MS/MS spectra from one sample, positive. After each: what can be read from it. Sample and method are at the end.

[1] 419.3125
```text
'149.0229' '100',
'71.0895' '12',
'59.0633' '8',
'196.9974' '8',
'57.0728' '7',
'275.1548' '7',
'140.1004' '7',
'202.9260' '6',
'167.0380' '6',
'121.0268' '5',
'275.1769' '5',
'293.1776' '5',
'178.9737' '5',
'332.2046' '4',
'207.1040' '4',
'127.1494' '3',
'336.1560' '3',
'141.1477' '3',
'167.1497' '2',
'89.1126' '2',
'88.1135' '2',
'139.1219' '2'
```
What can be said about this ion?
[M+H]+ of C26H42O4; a weak lead is Diisononyl phthalate, CC(C)CCCCCCOC(=O)c1ccccc1C(=O)OCCCCCCC(C)C or something close to it. Class: Benzene and substituted derivatives. RT 9.8 min.
Chance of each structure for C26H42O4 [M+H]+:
- Diisononyl phthalate, CC(C)CCCCCCOC(=O)c1ccccc1C(=O)OCCCCCCC(C)C: 0.10
- Octyl decyl phthalate, CCCCCCCCCCOC(=O)c1ccccc1C(=O)OCCCCCCCC: 0.07
- Dinonyl phthalate, CCCCCCCCCOC(=O)c1ccccc1C(=O)OCCCCCCCCC: 0.04
- CCCCCCCCCOC(=O)c1ccccc1C(=O)OCCC(C)CC(C)(C)C: 0.03
- CC(C)CCCCCCCCOC(=O)c1ccccc1C(=O)OCCCCC(C)C: 0.03
- not listed: 0.73

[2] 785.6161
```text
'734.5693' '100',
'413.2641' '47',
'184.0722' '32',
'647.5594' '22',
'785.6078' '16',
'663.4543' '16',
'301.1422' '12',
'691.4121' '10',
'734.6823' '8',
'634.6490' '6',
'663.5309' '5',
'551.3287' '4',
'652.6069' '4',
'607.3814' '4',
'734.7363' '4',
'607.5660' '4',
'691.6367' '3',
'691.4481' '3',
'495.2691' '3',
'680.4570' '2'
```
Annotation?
Likely the lipid PC O-36:4 (C44H82NO7P, [M+NH4]+). RT 8.8 min.

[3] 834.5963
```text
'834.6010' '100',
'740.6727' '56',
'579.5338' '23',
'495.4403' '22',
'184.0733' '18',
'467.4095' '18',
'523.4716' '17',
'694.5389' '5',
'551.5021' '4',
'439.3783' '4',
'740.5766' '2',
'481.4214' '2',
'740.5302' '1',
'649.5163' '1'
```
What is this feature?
Fragment formulas: 579.5338 C37H71O4+, 495.4403 C31H59O4+. Ion formula probably C48H85NO8P+. RT 9.7 min.

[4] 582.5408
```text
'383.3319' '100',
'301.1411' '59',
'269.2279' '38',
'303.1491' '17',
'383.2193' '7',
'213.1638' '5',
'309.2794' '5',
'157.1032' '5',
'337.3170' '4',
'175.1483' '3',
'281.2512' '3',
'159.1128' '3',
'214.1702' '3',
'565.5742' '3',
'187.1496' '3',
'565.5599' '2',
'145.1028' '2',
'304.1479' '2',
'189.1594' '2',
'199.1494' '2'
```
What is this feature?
Ion formula probably C36H72NO4+. A better scan would help confirm this. RT 9.0 min.

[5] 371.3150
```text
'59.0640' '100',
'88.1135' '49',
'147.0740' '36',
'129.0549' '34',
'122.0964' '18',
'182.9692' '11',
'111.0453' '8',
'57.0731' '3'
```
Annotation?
Low-mass fragments fit 122.0964 C8H12N+, 111.0453 C6H7O2+, 88.1135 C5H14N+. No formula scored well. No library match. RT 9.9 min.

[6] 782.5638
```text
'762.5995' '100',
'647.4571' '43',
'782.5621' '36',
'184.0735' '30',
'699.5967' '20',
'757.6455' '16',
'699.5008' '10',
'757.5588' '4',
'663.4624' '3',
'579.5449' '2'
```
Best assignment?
Ion formula C42H82NNaO8P+; adduct and structure open. Another ion of the same compound would help confirm this. RT 9.0 min.

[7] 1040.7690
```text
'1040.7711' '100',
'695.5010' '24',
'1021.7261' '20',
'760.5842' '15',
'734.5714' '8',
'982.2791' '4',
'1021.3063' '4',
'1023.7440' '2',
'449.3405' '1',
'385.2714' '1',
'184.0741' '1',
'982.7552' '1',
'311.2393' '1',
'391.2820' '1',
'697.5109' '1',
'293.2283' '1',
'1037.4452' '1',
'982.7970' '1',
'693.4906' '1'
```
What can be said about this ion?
Ion formula probably C67H103NNaO6+. Another ion of the same compound would help confirm this. RT 9.7 min.

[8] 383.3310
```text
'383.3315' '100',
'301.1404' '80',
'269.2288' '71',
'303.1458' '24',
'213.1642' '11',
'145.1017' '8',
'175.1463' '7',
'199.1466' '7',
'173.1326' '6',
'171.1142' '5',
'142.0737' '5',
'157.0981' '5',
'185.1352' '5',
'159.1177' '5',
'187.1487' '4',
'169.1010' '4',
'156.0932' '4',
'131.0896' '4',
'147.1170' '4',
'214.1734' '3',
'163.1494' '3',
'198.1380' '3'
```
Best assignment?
Low-mass fragments fit 159.1177 C12H15+, 145.1017 C11H13+. No formula scored well. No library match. RT 9.0 min.

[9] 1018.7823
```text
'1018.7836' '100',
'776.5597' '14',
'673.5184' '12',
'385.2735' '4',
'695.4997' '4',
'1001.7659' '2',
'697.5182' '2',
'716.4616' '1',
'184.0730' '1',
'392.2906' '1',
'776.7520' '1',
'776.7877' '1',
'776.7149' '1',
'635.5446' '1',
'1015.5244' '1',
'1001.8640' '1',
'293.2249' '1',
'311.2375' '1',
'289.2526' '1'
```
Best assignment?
Assigned ions: 776.5597 C52H74NO4+, 695.4997 C47H67O4+, 673.5184 C45H69O4+, 385.2735 C25H37O3+. Ion formula probably C67H104NO6+. RT 9.8 min.

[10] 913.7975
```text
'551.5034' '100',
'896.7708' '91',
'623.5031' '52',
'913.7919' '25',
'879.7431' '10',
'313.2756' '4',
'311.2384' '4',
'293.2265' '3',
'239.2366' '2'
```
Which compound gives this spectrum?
Neutral losses: NH3 to 896.7708. Ion formula probably C57H105N2O6+. RT 10.2 min.

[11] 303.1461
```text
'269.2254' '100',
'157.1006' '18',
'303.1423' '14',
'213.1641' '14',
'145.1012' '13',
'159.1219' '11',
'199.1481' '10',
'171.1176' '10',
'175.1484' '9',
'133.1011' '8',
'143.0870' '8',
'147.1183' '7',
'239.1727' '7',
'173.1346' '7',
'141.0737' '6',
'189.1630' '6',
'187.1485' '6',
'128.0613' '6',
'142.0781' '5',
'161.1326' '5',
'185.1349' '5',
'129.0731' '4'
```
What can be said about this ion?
Low-mass fragments fit 171.1176 C13H15+, 145.1012 C11H13+, 133.1011 C10H13+. No formula scored well. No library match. RT 9.0 min.

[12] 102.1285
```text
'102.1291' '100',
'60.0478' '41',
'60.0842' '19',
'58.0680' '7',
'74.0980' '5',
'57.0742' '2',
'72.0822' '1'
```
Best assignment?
Neutral losses: C2H4 to 74.0980. Ion formula probably C6H16N+. RT 9.7 min.

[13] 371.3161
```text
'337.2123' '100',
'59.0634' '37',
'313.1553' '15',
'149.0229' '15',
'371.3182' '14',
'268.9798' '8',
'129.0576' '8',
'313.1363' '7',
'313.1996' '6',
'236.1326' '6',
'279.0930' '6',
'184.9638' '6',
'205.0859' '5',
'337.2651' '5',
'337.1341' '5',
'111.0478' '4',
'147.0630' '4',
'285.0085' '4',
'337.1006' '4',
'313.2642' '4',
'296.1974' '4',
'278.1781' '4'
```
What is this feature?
Ion formula probably C22H43O4+. This spectrum alone may not be enough to confirm it. Some main peaks are unassigned, so the spectrum may be mixed. RT 8.9 min.

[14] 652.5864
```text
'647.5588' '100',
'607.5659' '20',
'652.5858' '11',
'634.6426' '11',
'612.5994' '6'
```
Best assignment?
Likely inorganic or metal-containing ion. RT 8.8 min.

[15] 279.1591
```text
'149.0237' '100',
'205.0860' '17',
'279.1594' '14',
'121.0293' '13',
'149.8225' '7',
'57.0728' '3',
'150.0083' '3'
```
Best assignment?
[M+H]+ of C16H22O4; probably Dibutyl phthalate, CCCCOC(=O)c1ccccc1C(=O)OCCCC or a near isomer. Class: Benzene and substituted derivatives. RT 9.8 min.
Chance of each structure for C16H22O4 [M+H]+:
- Dibutyl phthalate, CCCCOC(=O)c1ccccc1C(=O)OCCCC: 0.79
- Diisobutyl phthalate, CC(C)COC(=O)c1ccccc1C(=O)OCC(C)C: 0.04
- not listed: 0.17

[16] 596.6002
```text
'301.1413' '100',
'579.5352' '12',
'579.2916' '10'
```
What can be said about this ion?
Ion formula probably C38H78NO3+. A better scan would help confirm this. Some main peaks are unassigned, so the spectrum may be mixed. RT 9.0 min.

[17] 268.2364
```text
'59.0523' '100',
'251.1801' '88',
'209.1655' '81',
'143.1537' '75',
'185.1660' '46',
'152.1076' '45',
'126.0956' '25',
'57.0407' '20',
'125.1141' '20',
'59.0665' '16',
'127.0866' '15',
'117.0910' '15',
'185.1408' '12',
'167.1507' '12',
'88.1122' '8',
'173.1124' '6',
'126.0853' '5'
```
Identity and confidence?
Low-mass fragments fit 143.1537 C8H19N2+, 88.1122 C5H14N+. No formula scored well. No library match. RT 8.9 min.

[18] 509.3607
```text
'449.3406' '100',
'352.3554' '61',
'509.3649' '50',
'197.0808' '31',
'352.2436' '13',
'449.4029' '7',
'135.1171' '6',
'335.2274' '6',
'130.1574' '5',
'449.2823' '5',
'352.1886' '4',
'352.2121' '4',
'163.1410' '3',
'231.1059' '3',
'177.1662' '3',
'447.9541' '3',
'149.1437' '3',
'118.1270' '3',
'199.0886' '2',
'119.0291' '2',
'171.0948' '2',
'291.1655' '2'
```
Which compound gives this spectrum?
Neutral losses: C2H4O2 to 449.3406. Ion formula probably C33H49O4+. RT 9.4 min.

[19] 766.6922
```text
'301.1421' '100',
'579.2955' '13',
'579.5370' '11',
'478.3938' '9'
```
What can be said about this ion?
Ion formula C47H92NO6+; adduct and structure open. RT 9.8 min.

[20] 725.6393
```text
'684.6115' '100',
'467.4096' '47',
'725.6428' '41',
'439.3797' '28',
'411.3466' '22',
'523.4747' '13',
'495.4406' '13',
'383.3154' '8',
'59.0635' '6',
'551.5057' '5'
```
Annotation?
Ion formula probably C43H85N2O6+. Another ion of the same compound would help confirm this. RT 9.1 min.

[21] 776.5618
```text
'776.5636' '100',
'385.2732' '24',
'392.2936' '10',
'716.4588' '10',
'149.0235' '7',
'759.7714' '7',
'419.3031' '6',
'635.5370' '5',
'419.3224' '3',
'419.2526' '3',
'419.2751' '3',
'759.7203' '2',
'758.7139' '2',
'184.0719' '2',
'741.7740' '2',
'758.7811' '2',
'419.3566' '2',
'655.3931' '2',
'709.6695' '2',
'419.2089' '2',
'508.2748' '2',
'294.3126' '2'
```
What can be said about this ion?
Ion formula probably C45H79NO7P+. Class: Glycerophospholipids. RT 9.8 min.

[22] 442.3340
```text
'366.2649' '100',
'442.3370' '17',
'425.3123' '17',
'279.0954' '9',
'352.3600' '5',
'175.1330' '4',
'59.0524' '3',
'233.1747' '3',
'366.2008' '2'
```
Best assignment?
[M+NH4]+ of C21H44O8; a weak lead is PPG (7), CC(O)COC(C)COC(C)COC(C)COC(C)COC(C)COC(C)CO or something close to it. A better scan would help confirm this. RT 9.7 min.
Chance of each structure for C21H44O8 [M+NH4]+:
- PPG (7), CC(O)COC(C)COC(C)COC(C)COC(C)COC(C)COC(C)CO: 0.28
- not listed: 0.72

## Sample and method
Organism or sample type: Mus musculus
Material: retinal tissue
Sex: male
Method: QTOF positive mode
Time: 1 year old
Dataset: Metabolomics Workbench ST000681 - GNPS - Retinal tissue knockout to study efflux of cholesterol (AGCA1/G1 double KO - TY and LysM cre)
